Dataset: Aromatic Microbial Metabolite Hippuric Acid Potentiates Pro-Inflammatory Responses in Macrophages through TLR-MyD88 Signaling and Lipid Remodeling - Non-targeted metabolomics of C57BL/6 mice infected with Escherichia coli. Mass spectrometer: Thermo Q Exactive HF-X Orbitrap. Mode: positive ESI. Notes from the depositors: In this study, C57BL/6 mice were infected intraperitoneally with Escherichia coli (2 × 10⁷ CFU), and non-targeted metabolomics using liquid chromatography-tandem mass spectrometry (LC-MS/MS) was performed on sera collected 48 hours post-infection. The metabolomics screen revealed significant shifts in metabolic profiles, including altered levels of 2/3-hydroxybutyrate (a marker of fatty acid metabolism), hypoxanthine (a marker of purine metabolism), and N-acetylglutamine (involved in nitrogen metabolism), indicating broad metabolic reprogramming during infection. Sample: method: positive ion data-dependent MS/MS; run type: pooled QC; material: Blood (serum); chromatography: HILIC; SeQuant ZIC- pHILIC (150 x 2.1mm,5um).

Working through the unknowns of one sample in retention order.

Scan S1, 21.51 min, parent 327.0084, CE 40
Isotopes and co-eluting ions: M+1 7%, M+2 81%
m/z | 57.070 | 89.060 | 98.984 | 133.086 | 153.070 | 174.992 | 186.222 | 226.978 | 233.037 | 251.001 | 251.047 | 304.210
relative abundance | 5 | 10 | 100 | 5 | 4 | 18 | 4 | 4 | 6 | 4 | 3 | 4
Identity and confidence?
Tentative composition C9H19Cl3O4P+. Class: Organic phosphoric acids and derivatives. Estimated probability 0.88.
Peak formulas, by exact mass: 57.070: C4H9+
Candidates for C9H18Cl3O4P [M+H]+, with the chance of each: 0.30 Tris(1-chloro-2-propyl)phosphate, CC(CCl)OP(=O)(OC(C)CCl)OC(C)CCl | 0.04 Tris(2-chloropropyl) phosphate, CC(Cl)COP(=O)(OCC(C)Cl)OCC(C)Cl | 0.66 not listed

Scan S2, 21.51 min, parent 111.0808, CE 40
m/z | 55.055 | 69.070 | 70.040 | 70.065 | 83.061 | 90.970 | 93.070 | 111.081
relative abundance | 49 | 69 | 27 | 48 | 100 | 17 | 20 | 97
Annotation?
Losses from the precursor: C2H2O to 69.070. Fragments with one fitting formula: 93.070 C7H9+, 83.061 C4H7N2+, 70.065 C4H8N+, 70.040 C2H4N3+, 69.070 C5H9+, 55.055 C4H7+. Commonly read as 70.065 (proline immonium), though other structures fit. The spectrum may be mixed.

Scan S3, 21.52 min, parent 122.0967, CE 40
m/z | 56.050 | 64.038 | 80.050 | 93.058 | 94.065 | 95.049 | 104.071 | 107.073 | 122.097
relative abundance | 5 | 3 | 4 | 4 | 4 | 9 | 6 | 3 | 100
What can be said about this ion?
Likely formula C8H11N ([M+H]+, ion C8H12N+). Estimated probability 0.96. The spectrum may be mixed.
Peak formulas, by exact mass: 56.050: C3H6N+ (loss of C5H6) | 80.050: C5H6N+ (loss of C3H6) | 93.058: C6H7N+• | 94.065: C6H8N+ (loss of C2H4) | 107.073: C7H9N+• | 122.097: precursor
Candidates for C8H11N [M+H]+, with the chance of each: 0.44 5-Ethyl-2-methylpyridine, CCc1ccc(C)nc1 | 0.11 N-ethylaniline, CCNc1ccccc1 | 0.08 Propylpyridine, CCCc1ccccn1 | 0.37 not listed

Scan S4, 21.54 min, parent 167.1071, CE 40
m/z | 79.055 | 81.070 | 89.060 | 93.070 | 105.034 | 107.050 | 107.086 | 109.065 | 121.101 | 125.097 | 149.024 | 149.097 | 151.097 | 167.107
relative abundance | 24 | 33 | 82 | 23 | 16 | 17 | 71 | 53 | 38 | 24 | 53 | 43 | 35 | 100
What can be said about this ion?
Likely formula C10H14O2 ([M+H]+, ion C10H15O2+). Estimated probability 0.87. The spectrum may be mixed.
Peak formulas, by exact mass: 79.055: C6H7+ (loss of C4H8O2) | 81.070: C6H9+ (loss of C4H6O2) | 93.070: C7H9+ (loss of C3H6O2) | 105.034: C7H5O+ (loss of C3H10O) | 107.050: C7H7O+ (loss of C3H8O) | 107.086: C8H11+ (loss of C2H4O2) | 109.065: C7H9O+ (loss of C3H6O) | 121.101: C9H13+ (loss of CH2O2) | 125.097: C8H13O+ (loss of C2H2O) | 149.097: C10H13O+ (loss of H2O) | 167.107: precursor

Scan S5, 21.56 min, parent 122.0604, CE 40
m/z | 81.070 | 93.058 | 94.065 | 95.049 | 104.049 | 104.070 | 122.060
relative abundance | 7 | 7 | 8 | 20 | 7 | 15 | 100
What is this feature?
Tentatively Formanilide, O=CNc1ccccc1 (C7H7NO, [M+H]+). Estimated probability 0.61. The spectrum may be mixed.
Peak formulas, by exact mass: 93.058: C6H7N+• | 94.065: C6H8N+ (loss of CO) | 95.049: C6H7O+ (loss of HCN) | 104.049: C7H6N+ (loss of H2O) | 122.060: precursor
Candidates for C7H7NO [M+H]+, with the chance of each: 0.61 Formanilide, O=CNc1ccccc1 | 0.04 4-Aminobenzaldehyde, Nc1ccc(C=O)cc1 | 0.04 Benzaldehyde oxime, ON=Cc1ccccc1 | 0.31 not listed

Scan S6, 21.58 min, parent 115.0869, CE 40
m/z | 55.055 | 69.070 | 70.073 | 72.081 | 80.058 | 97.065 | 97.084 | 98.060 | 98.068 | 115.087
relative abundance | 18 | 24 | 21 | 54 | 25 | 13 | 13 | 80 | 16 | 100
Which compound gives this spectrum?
Losses from the precursor: NH3 to 98.060, HNCO to 72.081. Fragments with one fitting formula: 98.060 C5H8NO+, 72.081 C4H10N+, 69.070 C5H9+, 55.055 C4H7+. The spectrum may be mixed.

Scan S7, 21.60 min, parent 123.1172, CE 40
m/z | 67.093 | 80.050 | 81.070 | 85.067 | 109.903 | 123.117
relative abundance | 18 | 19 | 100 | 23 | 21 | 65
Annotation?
Tentative composition C9H15+. Estimated probability 0.82. The spectrum may be mixed.
Peak formulas, by exact mass: 81.070: C6H9+ (loss of C3H6) | 123.117: precursor

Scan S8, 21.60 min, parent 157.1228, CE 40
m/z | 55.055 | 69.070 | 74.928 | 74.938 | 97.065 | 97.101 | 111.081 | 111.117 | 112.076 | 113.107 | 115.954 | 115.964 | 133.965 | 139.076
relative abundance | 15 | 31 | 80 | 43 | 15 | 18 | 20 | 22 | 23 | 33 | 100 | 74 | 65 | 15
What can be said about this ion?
Likely formula C9H16O2 ([M+H]+, ion C9H17O2+). Some main peaks are unassigned, so the spectrum may be mixed. The spectrum may be mixed.

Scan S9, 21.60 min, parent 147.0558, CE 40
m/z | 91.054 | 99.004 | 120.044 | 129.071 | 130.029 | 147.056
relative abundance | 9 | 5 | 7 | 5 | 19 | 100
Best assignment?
Likely formula C8H6N2O ([M+H]+, ion C8H7N2O+). Estimated probability 0.81. The spectrum may be mixed.
Peak formulas, by exact mass: 91.054: C7H7+ (loss of CN2O) | 120.044: C7H6NO+ (loss of HCN) | 147.056: precursor
Candidates for C8H6N2O [M+H]+, with the chance of each: 0.14 3-aminoisoindol-1-one, NC1=NC(=O)c2ccccc21 | 0.08 2-benzofuran-1,3-diimine, N=C1OC(=N)c2ccccc21 | 0.05 2H-phthalazin-1-one, O=c1[nH]ncc2ccccc12 | 0.05 4-quinazolinol, Oc1ncnc2ccccc12 | 0.68 not listed

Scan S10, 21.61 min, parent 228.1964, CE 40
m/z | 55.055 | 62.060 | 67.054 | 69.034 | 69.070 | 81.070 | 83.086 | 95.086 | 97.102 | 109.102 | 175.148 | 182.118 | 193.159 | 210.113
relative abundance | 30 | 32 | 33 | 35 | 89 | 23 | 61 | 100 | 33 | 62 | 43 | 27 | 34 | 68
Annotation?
Likely formula C13H25NO2 ([M+H]+, ion C13H26NO2+). Estimated probability 0.84. The spectrum may be mixed.
Peak formulas, by exact mass: 55.055: C4H7+ | 62.060: C2H8NO+ | 67.054: C5H7+ | 69.034: C4H5O+ | 69.070: C5H9+ | 81.070: C6H9+ | 83.086: C6H11+ | 95.086: C7H11+ | 97.102: C7H13+ | 109.102: C8H13+ | 175.148: C13H19+ (loss of 2 H2O + NH3) | 193.159: C13H21O+ (loss of H2O + NH3)

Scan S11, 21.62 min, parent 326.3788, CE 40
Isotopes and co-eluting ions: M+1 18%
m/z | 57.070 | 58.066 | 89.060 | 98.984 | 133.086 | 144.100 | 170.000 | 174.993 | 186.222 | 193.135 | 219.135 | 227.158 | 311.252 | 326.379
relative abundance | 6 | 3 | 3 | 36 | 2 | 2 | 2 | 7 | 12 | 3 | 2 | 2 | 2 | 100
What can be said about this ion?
Ion formula C22H48N+; adduct and structure open.

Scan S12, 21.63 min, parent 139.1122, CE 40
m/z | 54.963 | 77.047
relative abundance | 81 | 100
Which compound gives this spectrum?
Tentative composition C9H15O+. This ion alone may not settle the call. The spectrum may be mixed.

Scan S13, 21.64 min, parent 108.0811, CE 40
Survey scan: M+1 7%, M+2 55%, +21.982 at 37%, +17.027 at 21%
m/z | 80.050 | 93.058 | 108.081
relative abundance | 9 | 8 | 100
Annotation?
Likely formula C7H9N ([M+H]+, ion C7H10N+). Estimated probability 0.86.
Peak formulas, by exact mass: 80.050: C5H6N+ (loss of C2H4) | 93.058: C6H7N+• | 108.081: precursor
Candidates for C7H9N [M+H]+, with the chance of each: 0.31 3-ethylpyridine, CCc1cccnc1 | 0.10 2-ethylpyridine, CCc1ccccn1 | 0.05 4-Methylaniline, Cc1ccc(N)cc1 | 0.04 4-ethylpyridine, CCc1ccncc1 | 0.03 o-Toluidine, Cc1ccccc1N | 0.47 not listed

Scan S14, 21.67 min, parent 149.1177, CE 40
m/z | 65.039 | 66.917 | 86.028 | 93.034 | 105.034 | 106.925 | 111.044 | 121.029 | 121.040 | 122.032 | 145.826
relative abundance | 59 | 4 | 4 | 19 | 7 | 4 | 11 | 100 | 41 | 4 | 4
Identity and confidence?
Tentative composition C7H17O3+. The spectrum may be mixed.

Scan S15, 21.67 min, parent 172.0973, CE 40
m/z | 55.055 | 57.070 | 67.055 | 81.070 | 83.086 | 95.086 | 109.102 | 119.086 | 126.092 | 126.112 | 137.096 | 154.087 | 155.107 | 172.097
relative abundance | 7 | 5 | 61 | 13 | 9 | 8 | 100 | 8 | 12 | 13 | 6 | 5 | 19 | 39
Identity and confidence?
Ion formula C8H14NO3+; adduct and structure open. The spectrum may be mixed.

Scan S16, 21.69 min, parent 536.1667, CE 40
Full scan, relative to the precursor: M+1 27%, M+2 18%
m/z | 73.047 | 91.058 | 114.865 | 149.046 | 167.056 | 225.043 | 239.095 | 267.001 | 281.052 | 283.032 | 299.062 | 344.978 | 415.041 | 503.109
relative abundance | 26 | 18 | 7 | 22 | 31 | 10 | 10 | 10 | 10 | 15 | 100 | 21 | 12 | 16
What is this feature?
Likely siloxane background ion. Estimated probability 0.95.

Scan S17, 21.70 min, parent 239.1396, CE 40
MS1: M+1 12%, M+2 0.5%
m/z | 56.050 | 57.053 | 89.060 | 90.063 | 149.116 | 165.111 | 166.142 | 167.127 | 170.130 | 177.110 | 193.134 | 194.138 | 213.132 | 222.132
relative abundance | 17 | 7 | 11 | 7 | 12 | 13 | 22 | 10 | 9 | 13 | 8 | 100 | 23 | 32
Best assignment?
Tentative composition C12H19N2O3+. This ion alone may not settle the call. Some main peaks are unassigned, so the spectrum may be mixed.

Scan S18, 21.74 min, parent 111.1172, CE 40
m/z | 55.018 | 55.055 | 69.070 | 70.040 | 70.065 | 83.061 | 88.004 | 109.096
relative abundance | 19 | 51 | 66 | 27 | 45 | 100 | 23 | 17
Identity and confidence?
Losses from the precursor: C3H6 to 69.070, C4H8 to 55.055. Fragments with one fitting formula: 69.070 C5H9+, 55.055 C4H7+. The spectrum may be mixed.

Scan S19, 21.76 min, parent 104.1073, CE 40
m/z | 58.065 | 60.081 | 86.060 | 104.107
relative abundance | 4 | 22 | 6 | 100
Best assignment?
Tentatively Choline, C[N+](C)(C)CCO or a related isomer (C5H14NO, [M]+). Class: Organonitrogen compounds. Estimated probability 0.61. The spectrum may be mixed.
Peak formulas, by exact mass: 58.065: C3H8N+ (loss of C2H6O) | 60.081: C3H10N+ (loss of C2H4O) | 104.107: precursor
Candidates for C5H14NO [M]+, with the chance of each: 0.46 Choline, C[N+](C)(C)CCO | 0.54 not listed

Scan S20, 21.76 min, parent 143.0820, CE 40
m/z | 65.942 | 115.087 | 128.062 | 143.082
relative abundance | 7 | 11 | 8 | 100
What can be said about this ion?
Ion formula C6H11N2O2+; adduct and structure open. The spectrum may be mixed.

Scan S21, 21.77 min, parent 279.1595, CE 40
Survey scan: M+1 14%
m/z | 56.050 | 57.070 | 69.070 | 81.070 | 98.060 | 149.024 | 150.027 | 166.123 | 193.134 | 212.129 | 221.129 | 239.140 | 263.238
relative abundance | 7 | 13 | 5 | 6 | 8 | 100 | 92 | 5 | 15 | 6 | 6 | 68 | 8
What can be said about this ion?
Likely formula C16H22O4 ([M+H]+, ion C16H23O4+). Some main peaks are unassigned, so the spectrum may be mixed.

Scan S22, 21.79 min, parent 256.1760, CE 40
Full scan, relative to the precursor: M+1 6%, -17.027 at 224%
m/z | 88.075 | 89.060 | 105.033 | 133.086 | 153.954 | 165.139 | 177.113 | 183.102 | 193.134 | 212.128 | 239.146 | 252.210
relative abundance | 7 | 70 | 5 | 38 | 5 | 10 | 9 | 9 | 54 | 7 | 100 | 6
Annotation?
Tentative composition C10H26NO6+. The call may need more than this one scan.

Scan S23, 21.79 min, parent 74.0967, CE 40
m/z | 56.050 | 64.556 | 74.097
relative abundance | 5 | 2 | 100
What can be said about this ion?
Ion formula C4H12N+; adduct and structure open. This scan alone may not settle the call. The spectrum may be mixed.

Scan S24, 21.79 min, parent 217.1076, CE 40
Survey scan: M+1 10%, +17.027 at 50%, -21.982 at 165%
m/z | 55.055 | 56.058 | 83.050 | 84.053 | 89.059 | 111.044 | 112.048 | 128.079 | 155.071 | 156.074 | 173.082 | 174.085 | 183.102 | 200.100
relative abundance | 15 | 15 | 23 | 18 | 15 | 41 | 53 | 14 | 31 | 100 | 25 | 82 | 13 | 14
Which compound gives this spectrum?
Ion formula C10H17O5+; adduct and structure open. This ion alone may not settle the call. Some main peaks are unassigned, so the spectrum may be mixed.

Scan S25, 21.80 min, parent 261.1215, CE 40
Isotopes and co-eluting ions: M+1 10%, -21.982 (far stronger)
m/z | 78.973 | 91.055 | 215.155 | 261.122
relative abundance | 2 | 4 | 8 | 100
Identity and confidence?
Tentative composition C12H18N2NaO3+. This scan alone may not settle the call.

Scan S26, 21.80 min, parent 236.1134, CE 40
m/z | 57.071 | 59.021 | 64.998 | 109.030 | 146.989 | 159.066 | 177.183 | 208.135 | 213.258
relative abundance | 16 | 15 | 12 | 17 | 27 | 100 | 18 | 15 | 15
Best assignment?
Tentatively triacetin, CC(=O)OCC(COC(C)=O)OC(C)=O (C9H14O6, [M+NH4]+).

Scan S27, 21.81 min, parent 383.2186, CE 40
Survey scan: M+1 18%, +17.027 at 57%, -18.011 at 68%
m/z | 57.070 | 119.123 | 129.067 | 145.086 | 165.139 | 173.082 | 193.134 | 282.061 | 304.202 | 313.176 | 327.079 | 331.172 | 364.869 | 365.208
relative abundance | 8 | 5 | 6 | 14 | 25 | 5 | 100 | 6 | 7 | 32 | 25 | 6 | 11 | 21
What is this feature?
Losses from the precursor: H2O to 365.208. Formula candidates: C19H31N2O6+ (52% of fragment height). If right, neutral C19H30N2O6, [M+H]+. If C19H31N2O6+: peaks explained: 365.208 C19H29N2O5+, 313.176 C15H25N2O5+, 193.134 C11H17N2O+, 173.082 C8H13O4+, 165.139 C10H17N2+, 145.086 C7H13O3+, 129.067 C5H9N2O2+, 57.070 C4H9+.

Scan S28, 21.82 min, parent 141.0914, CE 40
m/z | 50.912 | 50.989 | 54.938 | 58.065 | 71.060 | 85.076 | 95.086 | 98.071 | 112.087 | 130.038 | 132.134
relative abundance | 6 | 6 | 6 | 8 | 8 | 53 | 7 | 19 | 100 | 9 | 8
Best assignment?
Likely formula C8H12O2 ([M+H]+, ion C8H13O2+). The spectrum may be mixed.

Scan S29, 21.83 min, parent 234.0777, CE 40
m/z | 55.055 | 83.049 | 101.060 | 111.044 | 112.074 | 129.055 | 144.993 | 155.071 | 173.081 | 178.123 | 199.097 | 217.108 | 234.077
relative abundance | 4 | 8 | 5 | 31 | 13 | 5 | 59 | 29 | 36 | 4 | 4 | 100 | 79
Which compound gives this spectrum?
Tentative composition C7H17NNaO4S+. The spectrum may be mixed.
